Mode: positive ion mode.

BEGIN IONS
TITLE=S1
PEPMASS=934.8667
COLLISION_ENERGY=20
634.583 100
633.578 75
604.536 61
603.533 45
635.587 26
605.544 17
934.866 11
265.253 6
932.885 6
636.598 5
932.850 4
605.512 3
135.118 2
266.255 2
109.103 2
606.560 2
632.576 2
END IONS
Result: Composition C59H114NO6+; not identified further. The selected precursor is its M+2 isotope peak. Retention time: 10.2 min.

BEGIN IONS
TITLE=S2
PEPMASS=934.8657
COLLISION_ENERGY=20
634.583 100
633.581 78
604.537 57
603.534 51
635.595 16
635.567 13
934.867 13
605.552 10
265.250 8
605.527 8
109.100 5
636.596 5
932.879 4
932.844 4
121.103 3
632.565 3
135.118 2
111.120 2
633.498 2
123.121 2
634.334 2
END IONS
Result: Composition C59H114NO6+; not identified further. The selected precursor is its M+2 isotope peak. Retention time: 10.2 min.

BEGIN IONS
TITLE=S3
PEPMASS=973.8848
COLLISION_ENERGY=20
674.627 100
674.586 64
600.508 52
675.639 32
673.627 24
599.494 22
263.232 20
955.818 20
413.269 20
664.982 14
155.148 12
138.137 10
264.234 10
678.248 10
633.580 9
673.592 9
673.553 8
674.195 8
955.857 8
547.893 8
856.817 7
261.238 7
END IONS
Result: Best ion formula, uncertain: C61H117N2O6+. Another ion of the same compound would help confirm this. Retention time: 10.2 min.
Peak assignments: 856.817: C56H106NO4+; 675.639: C43H83N2O3+; 674.627: C40H84NO6+; 673.627: C43H81N2O3+; 673.592: C42H77N2O4+; 413.269: C26H37O4+; 263.232: C13H31N2O3+

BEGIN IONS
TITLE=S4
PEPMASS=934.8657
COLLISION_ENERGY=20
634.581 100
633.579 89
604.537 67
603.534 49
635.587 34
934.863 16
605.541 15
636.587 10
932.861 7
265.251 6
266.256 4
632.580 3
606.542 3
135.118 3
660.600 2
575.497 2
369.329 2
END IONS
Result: Composition C59H114NO6+; not identified further. The selected precursor is its M+2 isotope peak. Retention time: 10.2 min.

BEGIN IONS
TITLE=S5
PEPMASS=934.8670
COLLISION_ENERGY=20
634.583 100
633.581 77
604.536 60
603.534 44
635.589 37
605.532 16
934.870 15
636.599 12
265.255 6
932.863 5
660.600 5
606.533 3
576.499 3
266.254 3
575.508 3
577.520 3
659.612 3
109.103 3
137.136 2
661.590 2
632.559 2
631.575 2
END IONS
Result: Composition C59H114NO6+; not identified further. The selected precursor is its M+2 isotope peak. Retention time: 10.2 min.

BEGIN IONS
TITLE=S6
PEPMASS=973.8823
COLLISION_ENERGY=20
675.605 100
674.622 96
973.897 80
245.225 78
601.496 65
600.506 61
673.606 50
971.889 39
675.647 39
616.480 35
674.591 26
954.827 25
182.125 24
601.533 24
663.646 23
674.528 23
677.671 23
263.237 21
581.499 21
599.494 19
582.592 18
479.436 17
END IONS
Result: Best ion formula, uncertain: C61H117N2O6+. Another ion of the same compound would help confirm this. Retention time: 10.2 min.
Peak assignments: 973.897: C61H117N2O6+ (precursor); 675.605: C42H79N2O4+; 673.606: C39H81N2O6+; 601.533: C38H69N2O3+; 479.436: C33H55N2+; 263.237: C18H31O+; 245.225: C18H29+

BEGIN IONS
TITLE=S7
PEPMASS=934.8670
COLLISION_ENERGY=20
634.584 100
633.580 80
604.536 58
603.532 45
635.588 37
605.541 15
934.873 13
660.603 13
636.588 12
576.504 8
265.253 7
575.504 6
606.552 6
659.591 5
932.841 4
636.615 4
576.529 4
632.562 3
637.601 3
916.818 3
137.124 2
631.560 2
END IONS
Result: Composition C59H114NO6+; not identified further. The selected precursor is its M+2 isotope peak. Retention time: 10.2 min.

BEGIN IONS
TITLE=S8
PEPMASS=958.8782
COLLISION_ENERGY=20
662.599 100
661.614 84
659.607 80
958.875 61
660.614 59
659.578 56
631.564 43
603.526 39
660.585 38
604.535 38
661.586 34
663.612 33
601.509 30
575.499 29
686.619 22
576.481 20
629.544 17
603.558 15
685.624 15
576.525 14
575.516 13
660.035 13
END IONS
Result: Composition C61H116NO6+; not identified further. Retention time: 10.3 min.
Peak assignments: 958.875: C61H116NO6+ (precursor); 661.614: C43H81O4+; 660.614: C39H82NO6+; 631.564: C41H75O4+; 604.535: C38H70NO4+; 603.558: C36H75O6+; 575.499: C37H67O4+

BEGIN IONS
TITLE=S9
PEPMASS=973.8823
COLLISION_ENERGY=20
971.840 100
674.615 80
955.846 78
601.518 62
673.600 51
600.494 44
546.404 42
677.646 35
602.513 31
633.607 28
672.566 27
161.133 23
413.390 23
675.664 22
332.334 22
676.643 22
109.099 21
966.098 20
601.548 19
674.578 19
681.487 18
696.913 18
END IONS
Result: Best ion formula, uncertain: C61H117N2O6+. Another ion of the same compound would help confirm this. Retention time: 10.3 min.

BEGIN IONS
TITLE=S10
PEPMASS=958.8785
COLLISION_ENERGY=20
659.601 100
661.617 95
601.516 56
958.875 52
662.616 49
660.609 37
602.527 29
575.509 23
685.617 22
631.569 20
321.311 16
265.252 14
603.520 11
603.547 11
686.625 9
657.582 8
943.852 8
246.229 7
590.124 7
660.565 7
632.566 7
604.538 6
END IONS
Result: Composition C61H116NO6+; not identified further. This scan alone may not settle the call. Retention time: 10.3 min.
Peak assignments: 958.875: C61H116NO6+ (precursor); 686.625: C41H84NO6+; 685.617: C45H81O4+; 661.617: C43H81O4+; 660.609: C39H82NO6+; 659.601: C43H79O4+; 657.582: C43H77O4+; 632.566: C40H74NO4+; 631.569: C41H75O4+; 601.516: C39H69O4+; 265.252: C18H33O+

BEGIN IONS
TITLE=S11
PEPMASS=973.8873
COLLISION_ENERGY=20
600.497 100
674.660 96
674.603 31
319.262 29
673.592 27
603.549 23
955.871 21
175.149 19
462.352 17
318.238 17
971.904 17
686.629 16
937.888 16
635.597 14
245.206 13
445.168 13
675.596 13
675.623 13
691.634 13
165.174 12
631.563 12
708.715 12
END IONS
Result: Composition C61H117N2O6+; not identified further. Another ion of the same compound would help confirm this. Retention time: 10.3 min.
Peak assignments: 691.634: C43H83N2O4+; 686.629: C41H84NO6+; 675.596: C43H79O5+; 674.603: C43H80NO4+; 673.592: C42H77N2O4+; 635.597: C41H79O4+; 603.549: C38H71N2O3+; 175.149: C13H19+

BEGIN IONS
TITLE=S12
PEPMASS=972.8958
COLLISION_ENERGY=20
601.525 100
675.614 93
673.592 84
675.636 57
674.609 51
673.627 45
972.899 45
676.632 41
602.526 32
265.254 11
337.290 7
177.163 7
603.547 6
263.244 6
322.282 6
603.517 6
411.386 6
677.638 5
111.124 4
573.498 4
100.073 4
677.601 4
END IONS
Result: Composition C62H118NO6+; not identified further. This scan alone may not settle the call. Retention time: 10.6 min.
Peak assignments: 972.899: C62H118NO6+ (precursor); 674.609: C43H80NO4+; 337.290: C25H37+; 265.254: C18H33O+; 177.163: C13H21+

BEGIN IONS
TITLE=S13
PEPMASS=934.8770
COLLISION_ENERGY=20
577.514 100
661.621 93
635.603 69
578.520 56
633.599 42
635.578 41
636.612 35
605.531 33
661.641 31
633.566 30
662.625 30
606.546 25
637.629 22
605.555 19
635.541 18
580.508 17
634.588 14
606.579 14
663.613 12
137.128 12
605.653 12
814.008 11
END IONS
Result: Composition C59H116NO6+; not identified further. This scan alone may not settle the call. Retention time: 10.6 min.

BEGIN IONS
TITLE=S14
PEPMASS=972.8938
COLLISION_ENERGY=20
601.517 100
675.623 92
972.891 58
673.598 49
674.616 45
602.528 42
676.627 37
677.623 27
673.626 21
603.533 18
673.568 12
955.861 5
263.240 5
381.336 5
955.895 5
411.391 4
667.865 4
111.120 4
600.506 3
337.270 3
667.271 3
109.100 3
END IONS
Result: Composition C62H118NO6+; not identified further. This scan alone may not settle the call. Retention time: 10.6 min.
Peak assignments: 972.891: C62H118NO6+ (precursor); 955.861: C62H115O6+ loss of NH3; 675.623: C44H83O4+; 601.517: C39H69O4+; 381.336: C24H45O3+

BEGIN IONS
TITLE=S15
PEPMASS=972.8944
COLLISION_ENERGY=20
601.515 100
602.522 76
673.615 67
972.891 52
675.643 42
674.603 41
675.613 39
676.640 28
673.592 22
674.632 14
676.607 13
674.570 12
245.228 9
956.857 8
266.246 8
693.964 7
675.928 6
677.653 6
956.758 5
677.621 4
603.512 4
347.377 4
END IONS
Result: Composition C62H118NO6+; not identified further. Likely class: Glycerolipids. This scan alone may not settle the call. Retention time: 10.6 min.
Peak assignments: 972.891: C62H118NO6+ (precursor); 956.857: C61H114NO6+ loss of CH4; 674.632: C40H84NO6+; 674.603: C43H80NO4+; 674.570: C42H76NO5+; 673.615: C44H81O4+; 601.515: C39H69O4+; 266.246: C17H32NO+; 245.228: C18H29+

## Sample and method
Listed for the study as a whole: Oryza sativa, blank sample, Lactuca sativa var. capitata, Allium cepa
Acquired on: Waters Xevo G2 Q-Tof
Sample: cultivar: Gohyakumangoku; organism: Oryza sativa; tissue: caryopsis
Dataset: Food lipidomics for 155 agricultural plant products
